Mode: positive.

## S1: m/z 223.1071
91.986:86 96.080:117[C6H10N+] 98.939:82 99.942:99 103.055:220[C8H7+] 104.062:73 110.025:99 110.075:90 111.076:101 117.060:81 118.064:75[C8H8N+] 119.069:70 120.080:999[C8H10N+] 121.064:82[C8H9O+] 121.081:235 122.070:282 125.068:84 126.091:77[C7H12NO+] 130.086:68[C6H12NO2+] 131.049:181[C9H7O+] 144.080:99[C10H10N+] 147.109:95 148.073:68 161.043:105 167.852:139 168.963:81 174.987:115 183.996:75
Annotation?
C11H15N2O3+; most likely C11H14N2O3 as [M+H]+. No structure assigned. Class: Carboxylic acids and derivatives. Estimated probability 0.85. Eluted at 63 s.

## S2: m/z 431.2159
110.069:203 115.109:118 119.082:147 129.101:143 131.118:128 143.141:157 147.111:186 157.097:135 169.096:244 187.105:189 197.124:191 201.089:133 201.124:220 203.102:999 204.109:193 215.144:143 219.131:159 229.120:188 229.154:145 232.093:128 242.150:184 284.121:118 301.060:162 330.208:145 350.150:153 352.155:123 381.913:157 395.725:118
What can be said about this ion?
Small ions: 131.118 C6H15N2O+. Eluted at 141 s.

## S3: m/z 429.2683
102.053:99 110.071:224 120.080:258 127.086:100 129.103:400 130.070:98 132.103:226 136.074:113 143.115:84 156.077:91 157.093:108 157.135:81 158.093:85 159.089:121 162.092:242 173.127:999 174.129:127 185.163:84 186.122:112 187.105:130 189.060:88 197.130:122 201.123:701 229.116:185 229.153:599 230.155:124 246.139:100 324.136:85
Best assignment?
Small ions: 129.103 C6H13N2O+, 120.080 C8H10N+. Eluted at 199 s.

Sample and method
Source given for the study: Pseudomonas aeruginosa group
Acquired on: maXis
Material: sputum (uncultured)
Health: cystic fibrosis
Project: WinCF pH Experiments
Keywords: cystic fibrosis
